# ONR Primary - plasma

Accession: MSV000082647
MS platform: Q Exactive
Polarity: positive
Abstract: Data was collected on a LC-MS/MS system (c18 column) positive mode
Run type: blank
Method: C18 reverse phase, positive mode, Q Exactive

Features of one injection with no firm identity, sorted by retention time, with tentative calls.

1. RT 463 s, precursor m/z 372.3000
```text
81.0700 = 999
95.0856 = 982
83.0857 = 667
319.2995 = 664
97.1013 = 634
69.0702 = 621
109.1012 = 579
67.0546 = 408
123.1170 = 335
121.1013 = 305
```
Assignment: Tentative formulas, best first: C23H38N3O+ (score 0.13, explains 96%). Low-mass fragments fit 123.1170 C9H15+, 121.1013 C9H13+, 109.1012 C8H13+, 97.1013 C7H13+, 95.0856 C7H11+, 83.0857 C6H11+, 81.0700 C6H9+, 69.0702 C5H9+, 67.0546 C5H7+.

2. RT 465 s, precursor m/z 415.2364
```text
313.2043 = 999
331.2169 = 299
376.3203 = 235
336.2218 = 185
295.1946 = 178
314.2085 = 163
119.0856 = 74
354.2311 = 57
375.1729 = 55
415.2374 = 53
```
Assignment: Tentative formulas, best first: C19H35N4O4S+ (score 0.18, explains 64%). Low-mass fragments fit 119.0856 C9H11+.

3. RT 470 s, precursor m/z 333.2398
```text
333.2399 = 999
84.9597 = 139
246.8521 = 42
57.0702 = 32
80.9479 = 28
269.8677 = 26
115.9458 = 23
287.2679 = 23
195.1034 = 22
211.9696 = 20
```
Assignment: Composition C19H34NaO3+; not identified further. Another ion of the same compound would help confirm this.

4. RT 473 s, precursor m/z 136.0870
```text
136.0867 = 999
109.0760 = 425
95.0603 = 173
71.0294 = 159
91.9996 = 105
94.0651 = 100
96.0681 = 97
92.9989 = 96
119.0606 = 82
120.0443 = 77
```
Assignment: Best ion formula, uncertain: C7H10N3+. (p = 0.78).
Peak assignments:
94.0651 C6H8N+ loss of CH2N2
95.0603 C5H7N2+ loss of C2H3N
109.0760 C6H9N2+ loss of HCN
119.0606 C7H7N2+ loss of NH3
136.0867 C7H10N3+ (precursor)

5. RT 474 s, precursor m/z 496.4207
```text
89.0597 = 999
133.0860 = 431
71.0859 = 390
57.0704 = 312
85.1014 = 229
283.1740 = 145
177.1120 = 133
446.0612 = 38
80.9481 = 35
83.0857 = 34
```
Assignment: [M+NH4]+ of C26H54O7; a weak lead is 3,6,9,12,15,18-Hexaoxadotriacontan-1-ol, CCCCCCCCCCCCCCOCCOCCOCCOCCOCCOCCO or something close to it. Class: Organooxygen compounds. (p = 0.59).
Possible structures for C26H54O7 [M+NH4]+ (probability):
3,6,9,12,15,18-Hexaoxadotriacontan-1-ol, CCCCCCCCCCCCCCOCCOCCOCCOCCOCCOCCO 0.59
not listed 0.41
Peak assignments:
57.0704 C4H9+
71.0859 C5H11+
85.1014 C6H13+
283.1740 C12H27O7+

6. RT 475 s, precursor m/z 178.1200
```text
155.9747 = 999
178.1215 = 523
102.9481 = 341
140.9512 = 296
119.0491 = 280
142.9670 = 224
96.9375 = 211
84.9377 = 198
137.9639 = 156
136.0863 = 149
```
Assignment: Low-mass fragments fit 136.0863 C7H10N3+.

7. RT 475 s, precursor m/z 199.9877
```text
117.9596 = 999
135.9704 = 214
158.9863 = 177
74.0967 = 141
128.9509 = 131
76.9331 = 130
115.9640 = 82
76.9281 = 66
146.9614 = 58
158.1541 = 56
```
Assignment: Reads as inorganic or metal-containing ion. (p = 0.80)

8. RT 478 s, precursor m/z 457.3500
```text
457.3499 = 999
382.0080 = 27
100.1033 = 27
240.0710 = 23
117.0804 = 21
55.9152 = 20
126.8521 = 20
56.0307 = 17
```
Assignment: Composition C24H50NaO6+; not identified further. Another ion of the same compound would help confirm this.

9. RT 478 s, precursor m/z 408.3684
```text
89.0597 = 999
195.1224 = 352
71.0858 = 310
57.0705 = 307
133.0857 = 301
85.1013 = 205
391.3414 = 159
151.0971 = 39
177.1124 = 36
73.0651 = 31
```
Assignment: [M+NH4]+ of C22H46O5; a weak lead is 2-[2-[2-(2-tetradecoxyethoxy)ethoxy]ethoxy]ethanol, CCCCCCCCCCCCCCOCCOCCOCCOCCO or something close to it. Class: Organooxygen compounds. (p = 0.50).
Possible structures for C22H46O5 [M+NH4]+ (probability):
2-[2-[2-(2-tetradecoxyethoxy)ethoxy]ethoxy]ethanol, CCCCCCCCCCCCCCOCCOCCOCCOCCO 0.50
not listed 0.50
Peak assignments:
57.0705 C4H9+
71.0858 C5H11+
85.1013 C6H13+
195.1224 C8H19O5+
391.3414 C22H47O5+ loss of NH3

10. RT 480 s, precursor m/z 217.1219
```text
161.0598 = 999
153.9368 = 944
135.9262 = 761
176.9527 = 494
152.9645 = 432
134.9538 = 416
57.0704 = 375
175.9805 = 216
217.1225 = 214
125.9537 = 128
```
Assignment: Composition C14H17O2+; not identified further. A better scan would help confirm this. Some main peaks are unassigned, so the spectrum may be mixed.

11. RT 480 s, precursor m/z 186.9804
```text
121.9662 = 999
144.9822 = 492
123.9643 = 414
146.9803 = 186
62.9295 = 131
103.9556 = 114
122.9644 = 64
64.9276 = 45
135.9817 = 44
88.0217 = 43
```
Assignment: Reads as inorganic or metal-containing ion. (p = 0.80)

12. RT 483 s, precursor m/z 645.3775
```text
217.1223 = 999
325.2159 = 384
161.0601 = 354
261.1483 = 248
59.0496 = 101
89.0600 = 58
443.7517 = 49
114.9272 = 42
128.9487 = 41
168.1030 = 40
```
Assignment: Tentative formulas, best first: C40H53O7+ (score 0.58, explains 76%). Top candidate: [M+H]+ of C40H52O7. Assuming C40H53O7+: assigned ions: 325.2159 C22H29O2+, 261.1483 C16H21O3+, 217.1223 C14H17O2+, 161.0601 C10H9O2+, 59.0496 C3H7O+.

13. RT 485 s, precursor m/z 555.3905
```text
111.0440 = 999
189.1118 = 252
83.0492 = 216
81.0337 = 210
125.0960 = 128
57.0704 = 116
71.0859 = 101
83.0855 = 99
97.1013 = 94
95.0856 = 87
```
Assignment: Tentative formulas, best first: C31H55O8+ (score 0.30, explains 82%). Low-mass fragments fit 125.0960 C8H13O+, 111.0440 C6H7O2+, 97.1013 C7H13+, 95.0856 C7H11+, 83.0855 C6H11+, 83.0492 C5H7O+, 81.0337 C5H5O+, 71.0859 C5H11+, 57.0704 C4H9+.

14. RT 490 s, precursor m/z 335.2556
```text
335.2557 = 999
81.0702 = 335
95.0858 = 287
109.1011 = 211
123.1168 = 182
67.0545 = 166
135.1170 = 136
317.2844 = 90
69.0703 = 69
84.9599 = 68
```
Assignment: Best ion formula, uncertain: C19H36NaO3+. (p = 0.64).
Peak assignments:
67.0545 C5H7+
69.0703 C5H9+
81.0702 C6H9+
95.0858 C7H11+
109.1011 C8H13+
123.1168 C9H15+
135.1170 C10H15+
335.2557 C19H36NaO3+ (precursor)

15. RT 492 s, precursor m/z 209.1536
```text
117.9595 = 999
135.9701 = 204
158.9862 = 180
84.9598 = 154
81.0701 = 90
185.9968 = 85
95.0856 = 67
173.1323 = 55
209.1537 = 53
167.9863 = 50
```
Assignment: Best ion formula, uncertain: C13H21O2+. Some main peaks are unassigned, so the spectrum may be mixed.

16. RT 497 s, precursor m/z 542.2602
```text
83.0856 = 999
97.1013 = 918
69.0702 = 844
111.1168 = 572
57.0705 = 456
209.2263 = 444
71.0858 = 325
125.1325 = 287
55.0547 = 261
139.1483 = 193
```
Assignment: Tentative formulas, best first: C26H40NO11+ (score 0.73, explains 84%); C27H44NO6S2+ (score 0.11, explains 89%). Top candidate: [M+NH4]+ of C26H36O11. Assuming C26H40NO11+: peaks explained: 209.2263 C15H29+, 139.1483 C10H19+, 125.1325 C9H17+, 111.1168 C8H15+, 97.1013 C7H13+, 83.0856 C6H11+, 71.0858 C5H11+, 69.0702 C5H9+, 57.0705 C4H9+, 55.0547 C4H7+.

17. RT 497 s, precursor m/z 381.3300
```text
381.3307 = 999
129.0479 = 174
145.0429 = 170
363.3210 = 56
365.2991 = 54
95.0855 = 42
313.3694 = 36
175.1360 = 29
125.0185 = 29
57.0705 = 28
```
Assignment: Low-mass fragments fit 95.0855 C7H11+, 57.0705 C4H9+.

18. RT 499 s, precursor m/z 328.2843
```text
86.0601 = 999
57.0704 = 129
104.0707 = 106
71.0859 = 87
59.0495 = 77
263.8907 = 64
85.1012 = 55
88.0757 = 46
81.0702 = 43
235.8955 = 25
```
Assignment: [M+H]+ of C19H37NO3; probably Margaroylglycine, CCCCCCCCCCCCCCCCC(=O)NCC(=O)O or a near isomer. Class: Fatty Acyls. (p = 0.78).
Peak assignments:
57.0704 C4H9+
59.0495 C3H7O+
71.0859 C5H11+
81.0702 C6H9+
85.1012 C6H13+
86.0601 C4H8NO+
88.0757 C4H10NO+
104.0707 C4H10NO2+

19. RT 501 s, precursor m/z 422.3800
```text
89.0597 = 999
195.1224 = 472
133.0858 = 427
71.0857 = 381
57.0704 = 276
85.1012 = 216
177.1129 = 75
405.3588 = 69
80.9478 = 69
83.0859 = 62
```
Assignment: Low-mass fragments fit 133.0858 C6H13O3+, 89.0597 C4H9O2+, 85.1012 C6H13+, 83.0859 C6H11+, 71.0857 C5H11+, 57.0704 C4H9+. Often a marker: 133.0858 (polyethylene glycol unit), 89.0597 (polyethylene glycol unit); isomers are possible.

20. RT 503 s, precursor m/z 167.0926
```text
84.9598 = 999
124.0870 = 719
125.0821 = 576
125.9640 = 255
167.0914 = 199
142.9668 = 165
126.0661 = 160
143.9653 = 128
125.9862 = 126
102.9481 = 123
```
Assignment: C7H11N4O+; most likely C7H10N4O as [M+H]+. No structure assigned.

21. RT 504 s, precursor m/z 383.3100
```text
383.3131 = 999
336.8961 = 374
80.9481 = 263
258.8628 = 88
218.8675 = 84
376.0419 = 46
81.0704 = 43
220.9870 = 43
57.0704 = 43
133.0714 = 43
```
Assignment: Low-mass fragments fit 81.0704 C6H9+, 57.0704 C4H9+.

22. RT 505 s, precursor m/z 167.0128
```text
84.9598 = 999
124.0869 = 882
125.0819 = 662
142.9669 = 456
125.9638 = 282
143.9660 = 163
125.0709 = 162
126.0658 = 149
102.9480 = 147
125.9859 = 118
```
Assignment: Reads as inorganic or metal-containing ion. A better scan would help confirm this. (p = 0.78)

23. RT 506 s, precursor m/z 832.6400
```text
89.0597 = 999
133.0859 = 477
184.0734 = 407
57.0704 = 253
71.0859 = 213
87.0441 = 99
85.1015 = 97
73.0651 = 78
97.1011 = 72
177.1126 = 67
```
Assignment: Low-mass fragments fit 133.0859 C6H13O3+, 97.1011 C7H13+, 89.0597 C4H9O2+, 87.0441 C4H7O2+, 85.1015 C6H13+, 73.0651 C4H9O+, 71.0859 C5H11+, 57.0704 C4H9+. Often a marker: 133.0859 (polyethylene glycol unit), 89.0597 (polyethylene glycol unit); isomers are possible.

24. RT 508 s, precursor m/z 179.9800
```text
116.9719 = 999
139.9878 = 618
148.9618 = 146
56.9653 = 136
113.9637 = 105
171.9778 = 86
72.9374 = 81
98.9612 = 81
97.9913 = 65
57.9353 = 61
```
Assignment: Reads as inorganic or metal-containing ion. (p = 0.80)

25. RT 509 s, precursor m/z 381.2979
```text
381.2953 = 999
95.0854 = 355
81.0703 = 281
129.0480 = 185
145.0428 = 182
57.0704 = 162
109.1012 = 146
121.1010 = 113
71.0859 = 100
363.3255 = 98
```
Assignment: Low-mass fragments fit 121.1010 C9H13+, 109.1012 C8H13+, 95.0854 C7H11+, 81.0703 C6H9+, 71.0859 C5H11+, 57.0704 C4H9+.

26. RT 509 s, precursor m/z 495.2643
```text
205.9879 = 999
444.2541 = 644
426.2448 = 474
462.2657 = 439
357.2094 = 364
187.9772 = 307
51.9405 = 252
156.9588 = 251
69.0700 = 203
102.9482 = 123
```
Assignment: Low-mass fragments fit 69.0700 C5H9+.

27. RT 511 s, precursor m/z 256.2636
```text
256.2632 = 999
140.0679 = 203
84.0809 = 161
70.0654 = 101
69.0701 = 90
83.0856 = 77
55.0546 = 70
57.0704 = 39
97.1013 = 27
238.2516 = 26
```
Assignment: Composition C16H34NO+; not identified further. (p = 0.93).
Peak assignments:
55.0546 C4H7+
57.0704 C4H9+
69.0701 C5H9+
70.0654 C4H8N+
83.0856 C6H11+
84.0809 C5H10N+
97.1013 C7H13+
256.2632 C16H34NO+ (precursor)

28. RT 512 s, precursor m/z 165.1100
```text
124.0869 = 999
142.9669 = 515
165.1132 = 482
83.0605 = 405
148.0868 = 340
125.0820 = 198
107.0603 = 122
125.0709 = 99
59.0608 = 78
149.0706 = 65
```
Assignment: Low-mass fragments fit 83.0605 C4H7N2+, 59.0608 C2H7N2+.

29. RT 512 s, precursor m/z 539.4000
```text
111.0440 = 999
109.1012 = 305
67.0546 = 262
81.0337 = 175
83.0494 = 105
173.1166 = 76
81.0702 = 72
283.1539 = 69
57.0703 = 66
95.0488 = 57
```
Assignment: Low-mass fragments fit 111.0440 C6H7O2+, 109.1012 C8H13+, 83.0494 C5H7O+, 81.0702 C6H9+, 81.0337 C5H5O+, 67.0546 C5H7+, 57.0703 C4H9+.

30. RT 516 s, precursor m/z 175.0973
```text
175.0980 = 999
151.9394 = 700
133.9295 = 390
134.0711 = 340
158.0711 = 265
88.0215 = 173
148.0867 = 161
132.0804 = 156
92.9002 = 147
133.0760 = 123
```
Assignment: Best ion formula, uncertain: C9H11N4+. The call may need more than this one scan.

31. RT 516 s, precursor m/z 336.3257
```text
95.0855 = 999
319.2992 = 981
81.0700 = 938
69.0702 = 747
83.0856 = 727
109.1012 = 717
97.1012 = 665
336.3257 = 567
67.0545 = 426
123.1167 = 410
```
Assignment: Tentatively the lipid FA 22:2 amide (C22H41NO, [M+H]+). (p = 0.92).
Peak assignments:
67.0545 C5H7+
69.0702 C5H9+
81.0700 C6H9+
83.0856 C6H11+
95.0855 C7H11+
97.1012 C7H13+
109.1012 C8H13+
123.1167 C9H15+
319.2992 C22H39O+ loss of NH3
336.3257 C22H42NO+ (precursor)

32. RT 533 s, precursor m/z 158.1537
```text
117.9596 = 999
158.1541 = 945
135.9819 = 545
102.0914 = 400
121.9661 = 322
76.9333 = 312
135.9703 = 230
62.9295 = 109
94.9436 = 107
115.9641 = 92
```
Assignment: C9H20NO+; most likely C9H19NO as [M+H]+. No structure assigned.

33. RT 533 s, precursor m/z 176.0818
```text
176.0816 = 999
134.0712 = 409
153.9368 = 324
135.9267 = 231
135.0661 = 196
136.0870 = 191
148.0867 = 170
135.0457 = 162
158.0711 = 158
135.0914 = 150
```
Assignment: Composition C9H10N3O+; not identified further.

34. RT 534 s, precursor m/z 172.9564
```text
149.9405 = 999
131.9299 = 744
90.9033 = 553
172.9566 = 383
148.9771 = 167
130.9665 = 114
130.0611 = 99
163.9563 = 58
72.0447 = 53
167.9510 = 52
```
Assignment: Reads as inorganic or metal-containing ion. (p = 0.80)
